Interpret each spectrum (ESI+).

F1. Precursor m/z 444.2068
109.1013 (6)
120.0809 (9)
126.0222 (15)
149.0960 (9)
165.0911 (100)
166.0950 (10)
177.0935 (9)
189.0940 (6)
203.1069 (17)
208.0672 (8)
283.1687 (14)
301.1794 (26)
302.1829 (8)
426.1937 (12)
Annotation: Fragments with one fitting formula: 120.0809 C8H10N+, 109.1013 C8H13+. No formula scored well. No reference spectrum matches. Retention time: 204 s.

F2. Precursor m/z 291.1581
91.0551 (24) = C7H7+
97.0648 (20) = C6H9O+
166.0862 (38)
169.1010 (17) = C13H13+
199.1483 (21) = C15H19+
217.1585 (17) = C15H21O+
227.1430 (88) = C16H19O+
228.1463 (21)
229.1586 (35) = C16H21O+
245.1533 (92) = C16H21O2+
246.1570 (20)
247.1692 (28) = C16H23O2+
273.1524 (22)
291.1587 (100) = C17H23O4+ (precursor)
Annotation: Likely formula C17H22O4 ([M+H]+, ion C17H23O4+). Confidence 0.71. Retention time: 206 s.

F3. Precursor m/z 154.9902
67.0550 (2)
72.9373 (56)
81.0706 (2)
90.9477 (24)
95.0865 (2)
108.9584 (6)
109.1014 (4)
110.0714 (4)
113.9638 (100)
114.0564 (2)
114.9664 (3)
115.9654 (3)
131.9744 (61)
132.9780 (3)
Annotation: Likely inorganic or metal-containing ion. Confidence 0.80. Retention time: 207 s.

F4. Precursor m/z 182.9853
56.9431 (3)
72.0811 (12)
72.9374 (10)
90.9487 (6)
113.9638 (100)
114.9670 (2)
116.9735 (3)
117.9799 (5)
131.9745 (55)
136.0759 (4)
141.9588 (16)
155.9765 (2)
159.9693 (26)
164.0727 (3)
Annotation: Likely inorganic or metal-containing ion. Confidence 0.80. Retention time: 208 s.

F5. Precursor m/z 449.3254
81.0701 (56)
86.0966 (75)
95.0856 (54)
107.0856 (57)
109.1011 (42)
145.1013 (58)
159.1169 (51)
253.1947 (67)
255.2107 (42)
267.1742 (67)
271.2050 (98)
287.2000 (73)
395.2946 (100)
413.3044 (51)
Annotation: Mass differences fit 2 H2O to 413.3044, 3 H2O to 395.2946. Fragments with one fitting formula: 159.1169 C12H15+, 145.1013 C11H13+, 109.1011 C8H13+, 107.0856 C8H11+, 95.0856 C7H11+, 86.0966 C5H12N+, 81.0701 C6H9+. Often a marker: 86.0966 (leucine or isoleucine immonium); isomers are possible. No formula scored well. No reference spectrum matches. Retention time: 208 s.

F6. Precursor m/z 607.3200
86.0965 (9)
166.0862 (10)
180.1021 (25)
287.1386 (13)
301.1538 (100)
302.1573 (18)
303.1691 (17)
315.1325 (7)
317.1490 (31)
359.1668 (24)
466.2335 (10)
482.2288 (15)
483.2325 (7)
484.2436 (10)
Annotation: Tentative composition C34H48NaO8+. This ion alone may not settle the call. Retention time: 208 s.

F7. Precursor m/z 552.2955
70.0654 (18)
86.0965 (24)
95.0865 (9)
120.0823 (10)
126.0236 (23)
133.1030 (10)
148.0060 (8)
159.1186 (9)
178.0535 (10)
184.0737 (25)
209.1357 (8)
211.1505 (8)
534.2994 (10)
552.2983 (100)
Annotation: Fragments with one fitting formula: 95.0865 C7H11+, 86.0965 C5H12N+, 70.0654 C4H8N+. Often a marker: 70.0654 (proline immonium); isomers are possible. No formula scored well. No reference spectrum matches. Retention time: 208 s.

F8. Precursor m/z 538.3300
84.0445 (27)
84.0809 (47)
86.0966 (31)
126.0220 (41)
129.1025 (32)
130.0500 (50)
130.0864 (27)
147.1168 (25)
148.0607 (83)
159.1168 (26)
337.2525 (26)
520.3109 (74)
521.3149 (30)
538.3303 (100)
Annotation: Fragments with one fitting formula: 159.1168 C12H15+, 147.1168 C11H15+, 130.0500 C5H8NO3+, 86.0966 C5H12N+, 84.0809 C5H10N+, 84.0445 C4H6NO+. Often a marker: 86.0966 (leucine or isoleucine immonium), 84.0809 (lysine or pipecolate immonium), 84.0445 (glutamate or glutamine fragment); isomers are possible. No formula scored well. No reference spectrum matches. Retention time: 209 s.

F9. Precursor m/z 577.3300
86.0964 (6) = C5H12N+
89.0597 (7)
93.0700 (5) = C7H9+
126.0221 (23) = C2H8NO3S+
159.1168 (4) = C12H15+
199.1482 (5) = C15H19+
208.0643 (5) = C7H14NO4S+
217.1586 (7) = C15H21O+
336.2458 (4)
337.2584 (4) = C17H37O6+
452.3158 (33) = C29H42NO3+
453.3198 (13)
479.2768 (4) = C30H39O5+
577.3303 (100) = C31H49N2O6S+ (precursor)
Annotation: Tentative composition C31H49N2O6S+. Confidence 0.76. Retention time: 210 s.

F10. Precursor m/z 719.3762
70.0654 (2)
86.0964 (5)
120.0810 (2)
137.0615 (2)
180.1024 (2)
267.1786 (2)
335.2409 (2)
353.1721 (51) = C20H26NaO4+
353.2531 (5) = C17H37O7+
354.1757 (12)
371.1827 (100)
371.2657 (3)
372.1860 (23)
373.1975 (8)
Annotation: Tentative composition C40H56NaO10+. Likely class: Prenol lipids. Confidence 0.88. Retention time: 211 s.

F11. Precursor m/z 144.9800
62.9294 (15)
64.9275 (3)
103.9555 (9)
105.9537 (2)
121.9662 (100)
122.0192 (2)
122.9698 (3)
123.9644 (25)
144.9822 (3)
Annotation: Likely inorganic or metal-containing ion. Confidence 0.80. Retention time: 213 s.

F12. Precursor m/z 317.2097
95.0855 (66) = C7H11+
107.0856 (48) = C8H11+
109.1013 (56) = C8H13+
119.0857 (95) = C9H11+
121.1013 (69) = C9H13+
131.0856 (49) = C10H11+
137.0963 (58) = C9H13O+
148.0756 (63)
149.0962 (47) = C10H13O+
166.0863 (72)
255.1778 (100)
273.1887 (55)
301.1574 (73)
301.1838 (68)
Annotation: Tentative composition C20H29O3+. Confidence 0.79. Retention time: 216 s.

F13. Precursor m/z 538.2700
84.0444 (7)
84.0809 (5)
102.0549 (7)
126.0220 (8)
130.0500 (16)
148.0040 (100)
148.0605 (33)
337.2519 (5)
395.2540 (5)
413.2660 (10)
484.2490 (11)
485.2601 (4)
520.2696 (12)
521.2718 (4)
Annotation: Fragments with one fitting formula: 130.0500 C5H8NO3+, 102.0549 C4H8NO2+, 84.0444 C4H6NO+. No formula scored well. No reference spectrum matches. Retention time: 216 s.

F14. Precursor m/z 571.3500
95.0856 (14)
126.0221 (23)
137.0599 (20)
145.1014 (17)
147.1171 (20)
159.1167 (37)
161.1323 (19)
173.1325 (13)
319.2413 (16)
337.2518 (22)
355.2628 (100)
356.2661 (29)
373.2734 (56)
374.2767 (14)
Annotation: Fragments with one fitting formula: 173.1325 C13H17+, 161.1323 C12H17+, 159.1167 C12H15+, 147.1171 C11H15+, 145.1014 C11H13+, 95.0856 C7H11+. No formula scored well. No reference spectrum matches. Retention time: 218 s.

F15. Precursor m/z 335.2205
81.0700 (55) = C6H9+
93.0698 (40) = C7H9+
95.0855 (54) = C7H11+
107.0856 (43) = C8H11+
109.1011 (43) = C8H13+
119.0855 (38) = C9H11+
121.1012 (47) = C9H13+
147.1170 (61) = C11H15+
253.1947 (63) = C19H25+
271.1731 (56)
271.2094 (97)
289.2149 (49) = C19H29O2+
299.2046 (38)
317.2161 (100)
Annotation: Tentatively C=CC1(C)CC(O)C2(CCC3C(C)(C(=O)O)CCCC3(C)C2=O)C1 (C20H30O4, [M+H]+). Confidence 0.55. Retention time: 220 s.
Structure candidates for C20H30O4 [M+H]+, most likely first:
C=CC1(C)CC(O)C2(CCC3C(C)(C(=O)O)CCCC3(C)C2=O)C1: 0.55
CC(C)C1(O)C=C2C(=O)CC3C(C)(C(=O)O)CCCC3(C)C2CC1: 0.04
CC12CCC3(O)C(CCC4C(C)(C(=O)O)CCCC43C)(CC1=O)C2: 0.03
other: 0.38

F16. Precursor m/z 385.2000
107.0491 (16) = C7H7O+
121.1013 (16) = C9H13+
145.1012 (30) = C11H13+
163.1115 (22) = C11H15O+
171.0803 (79) = C12H11O+
173.0961 (18) = C12H13O+
191.1067 (68) = C12H15O2+
197.0964 (19) = C14H13O+
209.0990 (17)
209.1203 (25)
247.1112 (18)
331.1746 (41)
349.1792 (100) = C23H25O3+
350.1821 (29)
Annotation: Tentative composition C23H29O5+. Confidence 0.90. Retention time: 224 s.

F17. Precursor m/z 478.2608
81.0700 (6) = C6H9+
90.0548 (5) = C3H8NO2+
121.1013 (5) = C9H13+
126.0219 (40) = C2H8NO3S+
159.1166 (6) = C12H15+
199.1481 (5) = C15H19+
208.0637 (7) = C7H14NO4S+
319.2412 (6) = C24H31+
337.2519 (14) = C24H33O+
345.2170 (7)
355.2629 (5) = C24H35O2+
460.2602 (6)
462.2669 (13)
478.2619 (100) = C26H40NO5S+ (precursor)
Annotation: [M+H-2H2O]+ of C26H43NO7S; probably CC(CCC(=O)NCCS(=O)(=O)O)C1CCC2C3C(O)CC4CC(=O)CCC4(C)C3CC(O)C12C or a near isomer. Likely class: Steroids and steroid derivatives. This scan alone may not settle the call. Confidence 0.75. Retention time: 226 s.

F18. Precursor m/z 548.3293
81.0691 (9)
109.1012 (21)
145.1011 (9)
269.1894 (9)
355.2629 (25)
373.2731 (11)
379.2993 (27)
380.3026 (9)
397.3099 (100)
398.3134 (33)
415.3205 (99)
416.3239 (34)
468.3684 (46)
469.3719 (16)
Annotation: Tentative composition C27H50NO8S+. Retention time: 229 s.

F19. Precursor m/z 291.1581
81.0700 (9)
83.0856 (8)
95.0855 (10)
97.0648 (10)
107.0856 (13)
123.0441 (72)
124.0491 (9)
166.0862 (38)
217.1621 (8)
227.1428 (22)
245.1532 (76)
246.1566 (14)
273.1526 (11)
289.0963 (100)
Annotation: Mass differences fit CH2O2 to 245.1532, CH2O2 + H2O to 227.1428. Fragments with one fitting formula: 107.0856 C8H11+, 95.0855 C7H11+, 83.0856 C6H11+, 81.0700 C6H9+. No formula scored well. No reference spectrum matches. Retention time: 230 s.

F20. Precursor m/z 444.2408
81.0700 (26) = C6H9+
95.0865 (31) = C7H11+
109.1012 (44) = C8H13+
121.1012 (49) = C9H13+
123.1184 (40)
126.0220 (92) = C2H8NO3S+
133.0626 (41)
149.1325 (30) = C11H17+
264.1263 (29) = C11H22NO4S+
285.1841 (94) = C19H25O2+
316.1569 (26) = C15H26NO4S+
398.2361 (100) = C21H36NO4S+
399.2381 (44)
400.2199 (35)
Annotation: Likely formula C22H37NO6S ([M+H]+, ion C22H38NO6S+). Confidence 0.86. Retention time: 230 s.

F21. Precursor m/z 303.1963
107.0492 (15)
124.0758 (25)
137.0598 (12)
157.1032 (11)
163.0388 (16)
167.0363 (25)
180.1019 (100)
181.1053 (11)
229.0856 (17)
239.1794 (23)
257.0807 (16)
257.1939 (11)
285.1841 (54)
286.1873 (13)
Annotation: The ion is C19H27O3+. Much of the strong signal is not assigned to this ion. Retention time: 230 s.

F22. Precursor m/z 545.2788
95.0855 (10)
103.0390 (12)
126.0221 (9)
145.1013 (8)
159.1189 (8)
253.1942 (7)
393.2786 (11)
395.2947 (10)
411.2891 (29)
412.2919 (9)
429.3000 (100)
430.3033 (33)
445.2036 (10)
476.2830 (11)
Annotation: Tentative composition C27H45O9S+. This ion alone may not settle the call. Retention time: 231 s.

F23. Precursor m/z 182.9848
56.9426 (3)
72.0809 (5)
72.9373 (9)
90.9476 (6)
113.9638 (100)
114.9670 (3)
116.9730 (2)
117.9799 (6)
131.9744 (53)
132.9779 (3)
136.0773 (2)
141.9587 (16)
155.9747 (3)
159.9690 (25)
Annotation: Likely inorganic or metal-containing ion. Confidence 0.80. Retention time: 234 s.

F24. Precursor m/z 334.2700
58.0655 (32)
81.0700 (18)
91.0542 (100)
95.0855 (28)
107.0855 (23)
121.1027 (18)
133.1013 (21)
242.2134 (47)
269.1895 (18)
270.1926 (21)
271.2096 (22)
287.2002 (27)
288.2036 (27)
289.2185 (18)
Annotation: Fragments with one fitting formula: 133.1013 C10H13+, 107.0855 C8H11+, 95.0855 C7H11+, 91.0542 C7H7+, 81.0700 C6H9+, 58.0655 C3H8N+. Often a marker: 91.0542 (benzyl or tropylium); isomers are possible. No formula scored well. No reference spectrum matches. Retention time: 236 s.

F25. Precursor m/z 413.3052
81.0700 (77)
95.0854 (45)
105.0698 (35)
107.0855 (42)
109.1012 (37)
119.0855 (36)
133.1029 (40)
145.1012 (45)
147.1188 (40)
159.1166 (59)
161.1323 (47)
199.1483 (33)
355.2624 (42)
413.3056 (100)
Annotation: Fragments with one fitting formula: 161.1323 C12H17+, 159.1166 C12H15+, 145.1012 C11H13+, 119.0855 C9H11+, 109.1012 C8H13+, 107.0855 C8H11+, 105.0698 C8H9+, 95.0854 C7H11+, 81.0700 C6H9+. No formula scored well. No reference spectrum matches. Retention time: 237 s.

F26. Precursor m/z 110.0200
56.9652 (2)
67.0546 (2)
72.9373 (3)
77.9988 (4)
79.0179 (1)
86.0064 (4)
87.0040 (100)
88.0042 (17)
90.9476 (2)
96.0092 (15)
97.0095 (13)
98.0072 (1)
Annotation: Probably not a sample metabolite as such: magnesium adduct ion, MgC2H4N3O+. This scan alone may not settle the call. Confidence 0.89. Retention time: 238 s.

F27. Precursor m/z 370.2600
81.0699 (27) = C6H9+
123.1168 (45) = C9H15+
157.1011 (27) = C12H13+
159.1166 (36) = C12H15+
197.1327 (29) = C15H17+
201.1639 (39) = C15H21+
211.1481 (56)
228.0475 (68)
253.1944 (53) = C19H25+
271.2048 (67) = C19H27O+
289.2153 (25) = C19H29O2+
299.1994 (30) = C20H27O2+
317.2098 (99) = C20H29O3+
353.2470 (100)
Annotation: Likely formula C20H32O5 ([M+NH4]+, ion C20H36NO5+). Confidence 0.92. Retention time: 239 s.

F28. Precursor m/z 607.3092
124.0758 (2)
148.0756 (3)
166.0861 (10) = C9H12NO2+
180.1018 (14) = C10H14NO2+
273.1589 (4)
287.1383 (3)
291.1693 (3)
301.1536 (100) = C17H21N2O3+
302.1568 (20)
303.1678 (5)
305.1480 (3)
343.1655 (1)
347.1587 (2)
359.1598 (3)
Annotation: Tentative composition C33H43N4O7+. Likely class: Tetrapyrroles and derivatives. Confidence 0.81. Retention time: 242 s.

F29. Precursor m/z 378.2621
81.0700 (7) = C6H9+
95.0855 (8) = C7H11+
107.0856 (7) = C8H11+
126.0219 (15)
195.1200 (8)
211.1517 (9)
251.1788 (21) = C19H23+
269.1892 (33) = C19H25O+
270.1975 (9)
297.1839 (100) = C20H25O2+
298.1874 (27)
315.1947 (79) = C20H27O3+
316.1985 (17)
360.2538 (8) = C22H34NO3+
Annotation: Likely formula C22H32O4 ([M+NH4]+, ion C22H36NO4+). Likely class: Prenol lipids. Confidence 0.88. Retention time: 242 s.

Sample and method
Organism or sample type: Mus musculus
Instrument: Q Exactive
Medium: high-fat diet
Treatment: intermittent hypoxia and hypercapnia
Genotype: Ldlr knockout
Material: feces
Method: RPLC positive mode Q Exactive
Time: age 13.5 weeks
Health: obstructive sleep apnea model
Data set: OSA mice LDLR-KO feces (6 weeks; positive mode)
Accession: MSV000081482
